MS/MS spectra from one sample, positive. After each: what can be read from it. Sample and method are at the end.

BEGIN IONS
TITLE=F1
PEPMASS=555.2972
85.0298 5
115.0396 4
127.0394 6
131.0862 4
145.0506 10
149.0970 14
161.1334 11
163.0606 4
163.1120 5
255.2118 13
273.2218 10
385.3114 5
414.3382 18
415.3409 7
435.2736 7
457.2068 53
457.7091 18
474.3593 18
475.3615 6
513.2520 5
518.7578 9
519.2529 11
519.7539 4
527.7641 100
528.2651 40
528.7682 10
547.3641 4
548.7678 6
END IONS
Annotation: Low-mass fragments fit 161.1334 C12H17+, 85.0298 C4H5O2+. Formula: undetermined. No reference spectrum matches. Elutes at 4.3 min.

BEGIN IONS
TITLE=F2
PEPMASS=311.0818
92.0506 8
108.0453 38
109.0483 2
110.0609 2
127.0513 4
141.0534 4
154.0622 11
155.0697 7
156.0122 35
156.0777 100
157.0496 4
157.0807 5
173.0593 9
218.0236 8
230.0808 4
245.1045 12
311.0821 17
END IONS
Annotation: [M+H]+ of C12H14N4O4S, probably Sulfadimethoxine, COc1cc(NS(=O)(=O)c2ccc(N)cc2)nc(OC)n1. Likely class: Benzene and substituted derivatives. Elutes at 4.3 min.
Fragment ions: 92.0506 C6H6N+ (piece *c1ccc(N)cc1) | 108.0453 C6H6NO+ | 127.0513 C5H7N2O2+ | 154.0622 C6H8N3O2+ (piece *Nc1cc(OC)nc(OC)n1) | 156.0122 C6H6NO2S+ (piece *S(=O)(=O)c1ccc(N)cc1) | 156.0777 C6H10N3O2+ (piece *Nc1cc(OC)nc(OC)n1) | 218.0236 C6H8N3O4S+ (piece *S(=O)(=O)Nc1cc(OC)nc(OC)n1) | 245.1045 C12H13N4O2+ (H2O2S lost) | 311.0821 C12H15N4O4S+ precursor
Candidates for C12H14N4O4S [M+H]+, with the chance of each: Sulfadimethoxine, COc1cc(NS(=O)(=O)c2ccc(N)cc2)nc(OC)n1 0.79 | sulphamoprine, COc1cc(OC)nc(NS(=O)(=O)c2ccc(N)cc2)n1 0.09 | Sulfadoxine, COc1ncnc(NS(=O)(=O)c2ccc(N)cc2)c1OC 0.05 | something else 0.07

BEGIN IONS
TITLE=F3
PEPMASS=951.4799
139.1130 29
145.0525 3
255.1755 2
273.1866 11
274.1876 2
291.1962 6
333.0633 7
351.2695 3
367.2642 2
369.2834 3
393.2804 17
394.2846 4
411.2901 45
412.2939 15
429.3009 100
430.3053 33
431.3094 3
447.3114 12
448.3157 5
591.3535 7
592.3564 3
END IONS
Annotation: C45H75O21+; most likely C45H74O21 as [M+H]+. No structure assigned. Likely class: Steroids and steroid derivatives. Elutes at 4.3 min.
Fragment ions: 139.1130 C9H15O+ | 273.1866 C18H25O2+ | 291.1962 C18H27O3+ | 333.0633 C16H13O8+ | 393.2804 C27H37O2+ | 411.2901 C27H39O3+ | 429.3009 C27H41O4+ | 447.3114 C27H43O5+ | 591.3535 C33H51O9+

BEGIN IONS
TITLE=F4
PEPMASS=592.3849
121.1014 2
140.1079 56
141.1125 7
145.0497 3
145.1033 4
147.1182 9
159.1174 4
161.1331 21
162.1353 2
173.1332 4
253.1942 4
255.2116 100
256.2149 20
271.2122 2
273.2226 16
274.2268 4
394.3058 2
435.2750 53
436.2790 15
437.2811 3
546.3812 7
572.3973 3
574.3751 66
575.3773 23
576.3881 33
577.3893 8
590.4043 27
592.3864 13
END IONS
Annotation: C33H54NO8+; most likely C33H53NO8 as [M+H]+. No structure assigned. Likely class: Steroids and steroid derivatives. This scan alone may not settle the call. Elutes at 4.3 min.
Fragment ions: 140.1079 C8H14NO+ | 147.1182 C11H15+ | 159.1174 C12H15+ | 161.1331 C12H17+ | 255.2116 C19H27+ | 273.2226 C19H29O+ | 435.2750 C25H39O6+ | 546.3812 C32H52NO6+ (CH2O2 lost) | 574.3751 C33H52NO7+ (H2O lost) | 592.3864 C33H54NO8+ precursor

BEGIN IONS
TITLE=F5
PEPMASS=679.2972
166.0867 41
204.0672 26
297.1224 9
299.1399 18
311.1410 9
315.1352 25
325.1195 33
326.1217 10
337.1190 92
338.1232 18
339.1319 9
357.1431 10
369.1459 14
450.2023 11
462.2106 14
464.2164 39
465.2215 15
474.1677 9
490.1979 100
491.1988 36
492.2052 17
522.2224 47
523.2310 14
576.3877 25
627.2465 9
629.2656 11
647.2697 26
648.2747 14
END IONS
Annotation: [M+H]+ of C35H42N4O10; best candidate, uncertain: Hv-NCC-1, COC(=O)C1C(=O)c2c([nH]c(Cc3[nH]c(C=O)c(C)c3CCO)c2C)C1c1[nH]c(CC2NC(=O)C(C(O)CO)=C2C)c(C)c1CCC(=O)O. Likely class: Tetrapyrroles and derivatives. Elutes at 4.4 min.
Fragment ions: 166.0867 C9H12NO2+ | 204.0672 C11H10NO3+ | 299.1399 C17H19N2O3+ | 311.1410 C18H19N2O3+ | 315.1352 C17H19N2O4+ | 325.1195 C18H17N2O4+ | 337.1190 C19H17N2O4+ | 357.1431 C14H21N4O7+ | 369.1459 C20H21N2O5+ | 462.2106 C19H32N3O10+ | 474.1677 C26H24N3O6+ | 490.1979 C27H28N3O6+ | 522.2224 C25H34N2O10+• | 523.2310 C25H35N2O10+ | 627.2465 C34H35N4O8+ (CH8O2 lost) | 629.2656 C34H37N4O8+ (CH6O2 lost)
Candidates for C35H42N4O10 [M+H]+, with the chance of each: Hv-NCC-1, COC(=O)C1C(=O)c2c([nH]c(Cc3[nH]c(C=O)c(C)c3CCO)c2C)C1c1[nH]c(CC2NC(=O)C(C(O)CO)=C2C)c(C)c1CCC(=O)O 0.68 | something else 0.32

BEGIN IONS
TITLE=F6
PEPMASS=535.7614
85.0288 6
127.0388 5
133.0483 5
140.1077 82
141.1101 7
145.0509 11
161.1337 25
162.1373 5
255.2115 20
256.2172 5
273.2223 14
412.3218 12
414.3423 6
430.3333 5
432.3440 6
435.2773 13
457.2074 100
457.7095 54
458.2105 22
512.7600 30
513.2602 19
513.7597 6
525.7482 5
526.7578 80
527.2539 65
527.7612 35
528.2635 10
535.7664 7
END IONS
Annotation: Low-mass fragments fit 161.1337 C12H17+, 85.0288 C4H5O2+. Formula: undetermined. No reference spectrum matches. Elutes at 4.4 min.

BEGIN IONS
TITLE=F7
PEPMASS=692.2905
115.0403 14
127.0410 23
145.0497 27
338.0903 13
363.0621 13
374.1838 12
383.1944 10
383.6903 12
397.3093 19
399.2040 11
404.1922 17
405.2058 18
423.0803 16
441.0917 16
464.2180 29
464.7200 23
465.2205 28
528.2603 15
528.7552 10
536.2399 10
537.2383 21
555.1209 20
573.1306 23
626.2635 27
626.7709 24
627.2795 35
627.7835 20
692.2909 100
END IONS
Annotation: Low-mass fragments fit 115.0403 C5H7O3+. Formula: undetermined. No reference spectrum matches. Elutes at 4.4 min.

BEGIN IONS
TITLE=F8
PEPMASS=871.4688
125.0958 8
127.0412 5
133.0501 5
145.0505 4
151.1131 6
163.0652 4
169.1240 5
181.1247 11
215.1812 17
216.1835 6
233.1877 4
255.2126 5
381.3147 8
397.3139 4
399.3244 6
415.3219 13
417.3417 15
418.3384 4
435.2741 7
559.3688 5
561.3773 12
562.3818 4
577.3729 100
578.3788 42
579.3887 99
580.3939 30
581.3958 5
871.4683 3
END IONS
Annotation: Tentative composition C44H71O17+. Elutes at 4.4 min.
Fragment ions: 125.0958 C8H13O+ | 133.0501 C5H9O4+ | 145.0505 C6H9O4+ | 151.1131 C10H15O+ | 169.1240 C10H17O2+ | 215.1812 C16H23+ | 255.2126 C19H27+ | 381.3147 C27H41O+ | 415.3219 C27H43O3+ | 435.2741 C25H39O6+ | 577.3729 C33H53O8+ | 579.3887 C33H55O8+ | 871.4683 C44H71O17+ precursor

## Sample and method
Source given for the study: food metagenome
Instrument: maXis
This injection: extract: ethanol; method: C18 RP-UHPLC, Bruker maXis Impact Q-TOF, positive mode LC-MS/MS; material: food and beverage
Data set: Global Foodomics dataset 3500
Tags: food
